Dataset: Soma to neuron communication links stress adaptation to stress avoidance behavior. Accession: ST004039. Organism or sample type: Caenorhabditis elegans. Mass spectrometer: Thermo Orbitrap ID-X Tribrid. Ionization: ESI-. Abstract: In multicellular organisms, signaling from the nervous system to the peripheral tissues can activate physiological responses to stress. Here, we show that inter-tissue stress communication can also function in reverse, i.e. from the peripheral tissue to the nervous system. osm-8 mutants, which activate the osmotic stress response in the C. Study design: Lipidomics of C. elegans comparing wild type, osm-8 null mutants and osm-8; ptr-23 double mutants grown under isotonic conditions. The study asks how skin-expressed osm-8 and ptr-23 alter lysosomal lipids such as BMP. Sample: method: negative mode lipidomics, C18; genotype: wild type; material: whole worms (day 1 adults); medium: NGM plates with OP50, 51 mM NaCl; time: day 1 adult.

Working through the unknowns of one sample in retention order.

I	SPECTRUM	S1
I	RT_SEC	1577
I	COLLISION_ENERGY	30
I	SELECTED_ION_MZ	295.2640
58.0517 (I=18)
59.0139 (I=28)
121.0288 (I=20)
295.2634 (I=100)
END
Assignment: Tentative composition C19H35O2-. This scan alone may not settle the call.

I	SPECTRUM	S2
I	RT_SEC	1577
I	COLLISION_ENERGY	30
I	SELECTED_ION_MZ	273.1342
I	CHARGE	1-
59.0139 (I=78) [C2H3O2-]
68.9126 (I=33)
213.0774 (I=75) [C10H13O5-]
273.1339 (I=100) [precursor]
END
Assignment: Tentative composition C13H21O6-. (p = 0.87)

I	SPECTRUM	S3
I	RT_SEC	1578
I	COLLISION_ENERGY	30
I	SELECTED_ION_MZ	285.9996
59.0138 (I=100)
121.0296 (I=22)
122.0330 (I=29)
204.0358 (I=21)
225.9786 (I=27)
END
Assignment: Precursor loses C2H4O2 to 225.9786. Tentative formulas, best first: C7H10Cl2N3O5-, score 0.19; C6H10ClN3O6P-, score 0.16. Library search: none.

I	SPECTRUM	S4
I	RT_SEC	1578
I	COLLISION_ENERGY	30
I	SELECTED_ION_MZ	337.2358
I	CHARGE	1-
59.0139 (I=22) [C2H3O2-]
106.0725 (I=13)
150.1244 (I=12)
255.2332 (I=100) [C16H31O2-]
328.0833 (I=12)
337.2352 (I=14) [precursor]
END
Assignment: Tentative composition C18H34NaO4-. This ion alone may not settle the call. (p = 0.81)

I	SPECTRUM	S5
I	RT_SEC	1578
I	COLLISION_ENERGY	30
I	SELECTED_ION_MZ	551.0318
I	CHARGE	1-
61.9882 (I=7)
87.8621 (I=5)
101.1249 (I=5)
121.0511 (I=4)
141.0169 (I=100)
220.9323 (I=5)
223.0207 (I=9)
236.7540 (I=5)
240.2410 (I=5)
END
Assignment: Reads as salt cluster ion (C14H21O14Na6-). (p = 0.94)

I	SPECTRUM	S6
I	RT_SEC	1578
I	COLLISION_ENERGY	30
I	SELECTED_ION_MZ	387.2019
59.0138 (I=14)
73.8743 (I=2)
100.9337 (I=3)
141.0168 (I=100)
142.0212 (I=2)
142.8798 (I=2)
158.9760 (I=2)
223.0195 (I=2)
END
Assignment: Tentative composition C19H31O8-. This ion alone may not settle the call. Much of the strong signal is not assigned to this ion. The spectrum may be mixed.

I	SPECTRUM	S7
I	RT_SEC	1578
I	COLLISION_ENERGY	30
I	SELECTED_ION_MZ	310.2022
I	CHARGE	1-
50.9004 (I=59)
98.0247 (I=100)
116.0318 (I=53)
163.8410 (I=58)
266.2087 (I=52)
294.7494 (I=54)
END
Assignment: Tentative composition C17H28NO4-. This scan alone may not settle the call. Much of the strong signal is not assigned to this ion.

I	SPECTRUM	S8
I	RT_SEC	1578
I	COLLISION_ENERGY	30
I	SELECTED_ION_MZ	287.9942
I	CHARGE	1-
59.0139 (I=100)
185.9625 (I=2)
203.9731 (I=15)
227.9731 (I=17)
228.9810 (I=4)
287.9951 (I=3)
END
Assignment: Precursor loses C2H4O2 to 227.9731. Tentative formulas, best first: C8H8N3O5P2-, score 0.62; C6H11NO8PS-, score 0.20. If right, neutral C8H9N3O5P2, [M-H]-. Assuming C8H8N3O5P2-: assigned ions: 227.9731 C6H4N3O3P2-, 203.9731 C4H4N3O3P2-, 59.0139 C2H3O2-. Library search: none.

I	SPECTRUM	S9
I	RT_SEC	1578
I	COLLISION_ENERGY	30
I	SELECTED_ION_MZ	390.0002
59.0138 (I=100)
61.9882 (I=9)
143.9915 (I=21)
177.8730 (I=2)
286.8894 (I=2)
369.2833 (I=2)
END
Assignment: Reads as salt cluster ion (C8H12NO11Na4-). (p = 0.97) The spectrum may be mixed.

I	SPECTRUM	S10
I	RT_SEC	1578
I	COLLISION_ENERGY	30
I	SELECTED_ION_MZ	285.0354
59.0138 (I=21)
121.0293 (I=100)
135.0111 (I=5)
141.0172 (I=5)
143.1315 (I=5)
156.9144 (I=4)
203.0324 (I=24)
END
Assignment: Tentative formulas, best first: C10H9N2O8-, score 0.25. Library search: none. The spectrum may be mixed.

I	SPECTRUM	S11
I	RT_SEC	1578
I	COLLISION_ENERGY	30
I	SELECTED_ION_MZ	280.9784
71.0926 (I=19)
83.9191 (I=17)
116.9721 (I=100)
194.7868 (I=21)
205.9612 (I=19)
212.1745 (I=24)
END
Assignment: Likely inorganic or metal-containing ion. (p = 0.65) The spectrum may be mixed.

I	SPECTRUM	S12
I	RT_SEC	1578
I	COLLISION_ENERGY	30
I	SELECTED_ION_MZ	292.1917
59.0139 (I=100) [C2H3O2-]
61.9883 (I=70)
102.0331 (I=28)
142.0367 (I=27)
193.1581 (I=32)
248.2025 (I=55) [C16H26NO-]
277.1741 (I=25)
END
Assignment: Tentative composition C17H26NO3-. This scan alone may not settle the call. (p = 0.86) The spectrum may be mixed.

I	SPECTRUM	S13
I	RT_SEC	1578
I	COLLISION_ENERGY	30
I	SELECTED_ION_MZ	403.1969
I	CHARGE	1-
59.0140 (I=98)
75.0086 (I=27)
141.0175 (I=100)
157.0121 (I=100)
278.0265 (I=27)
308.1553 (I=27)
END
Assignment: Tentative composition C19H31O9-. This ion alone may not settle the call. Much of the strong signal is not assigned to this ion. The spectrum may be mixed.

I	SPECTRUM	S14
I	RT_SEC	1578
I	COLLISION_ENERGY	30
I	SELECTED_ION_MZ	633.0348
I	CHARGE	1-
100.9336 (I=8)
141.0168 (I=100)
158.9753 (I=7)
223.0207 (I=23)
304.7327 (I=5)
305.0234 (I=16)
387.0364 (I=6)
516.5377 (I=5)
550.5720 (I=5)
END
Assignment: Reads as salt cluster ion (C16H24O16Na7-). (p = 0.73)

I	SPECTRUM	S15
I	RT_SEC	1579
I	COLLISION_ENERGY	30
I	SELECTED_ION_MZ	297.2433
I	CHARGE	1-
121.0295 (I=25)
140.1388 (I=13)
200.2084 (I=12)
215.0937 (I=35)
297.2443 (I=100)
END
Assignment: Tentative composition C18H33O3-. This scan alone may not settle the call. The spectrum may be mixed.

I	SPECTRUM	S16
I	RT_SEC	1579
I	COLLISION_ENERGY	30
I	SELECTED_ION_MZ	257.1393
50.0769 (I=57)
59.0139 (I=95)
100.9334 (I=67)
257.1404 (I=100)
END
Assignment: Composition C13H21O5-; not identified further. This scan alone may not settle the call. The spectrum may be mixed.

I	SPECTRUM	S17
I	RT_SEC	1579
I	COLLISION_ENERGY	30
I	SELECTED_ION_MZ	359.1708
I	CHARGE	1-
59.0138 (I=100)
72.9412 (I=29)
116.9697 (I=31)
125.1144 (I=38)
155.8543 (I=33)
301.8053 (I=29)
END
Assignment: Tentative composition C17H27O8-. This scan alone may not settle the call. Much of the strong signal is not assigned to this ion.

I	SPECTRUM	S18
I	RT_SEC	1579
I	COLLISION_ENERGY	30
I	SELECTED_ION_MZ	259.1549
59.0140 (I=63) [C2H3O2-]
87.0089 (I=100) [C3H3O3-]
170.2007 (I=35)
259.1522 (I=45) [precursor]
END
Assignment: C13H23O5-; most likely C13H24O5 as [M-H]-. No structure assigned. (p = 0.71) The spectrum may be mixed.

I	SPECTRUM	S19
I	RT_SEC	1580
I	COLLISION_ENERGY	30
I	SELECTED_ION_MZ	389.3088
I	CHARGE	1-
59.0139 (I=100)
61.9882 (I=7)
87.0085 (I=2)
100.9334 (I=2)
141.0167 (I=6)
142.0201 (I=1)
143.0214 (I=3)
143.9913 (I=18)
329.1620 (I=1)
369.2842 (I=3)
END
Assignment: Tentative formulas, best first: C22H45O3S-, score 0.65. If right, neutral C22H46O3S, [M-H]-. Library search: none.

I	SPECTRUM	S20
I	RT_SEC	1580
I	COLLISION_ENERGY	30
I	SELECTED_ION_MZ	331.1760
59.0138 (I=100) [C2H3O2-]
60.0769 (I=14)
87.0086 (I=23) [C3H3O3-]
110.9296 (I=17)
194.8684 (I=17)
259.8195 (I=18)
271.1168 (I=36)
END
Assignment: Tentative composition C16H27O7-. This scan alone may not settle the call. (p = 0.83) The spectrum may be mixed.

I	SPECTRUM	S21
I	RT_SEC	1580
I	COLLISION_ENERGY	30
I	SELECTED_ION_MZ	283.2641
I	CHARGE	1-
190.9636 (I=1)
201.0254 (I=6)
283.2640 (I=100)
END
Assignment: Tentative composition C18H35O2-. This scan alone may not settle the call.

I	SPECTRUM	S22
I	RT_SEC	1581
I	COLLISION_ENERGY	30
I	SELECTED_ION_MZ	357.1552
59.0138 (I=100) [C2H3O2-]
143.0718 (I=53) [C7H11O3-]
275.9281 (I=43)
348.9808 (I=41)
END
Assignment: Composition C17H25O8-; not identified further. This scan alone may not settle the call. (p = 0.95) The spectrum may be mixed.

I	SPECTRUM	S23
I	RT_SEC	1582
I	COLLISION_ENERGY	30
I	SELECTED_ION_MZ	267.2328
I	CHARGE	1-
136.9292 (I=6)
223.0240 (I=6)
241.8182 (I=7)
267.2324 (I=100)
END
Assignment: Tentative composition C17H31O2-. This scan alone may not settle the call.

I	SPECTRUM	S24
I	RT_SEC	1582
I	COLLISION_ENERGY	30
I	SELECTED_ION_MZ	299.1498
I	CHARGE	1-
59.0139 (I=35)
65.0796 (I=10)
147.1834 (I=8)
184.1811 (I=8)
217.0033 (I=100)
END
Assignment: Tentative composition C15H23O6-. This scan alone may not settle the call. Much of the strong signal is not assigned to this ion. The spectrum may be mixed.

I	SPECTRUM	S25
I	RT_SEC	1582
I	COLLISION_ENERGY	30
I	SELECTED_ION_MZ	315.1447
59.0139 (I=100) [C2H3O2-]
87.0085 (I=26) [C3H3O3-]
143.0718 (I=25) [C7H11O3-]
159.1680 (I=23)
174.7967 (I=24)
304.2118 (I=23)
END
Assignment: Tentative composition C15H23O7-. This scan alone may not settle the call. (p = 0.71)
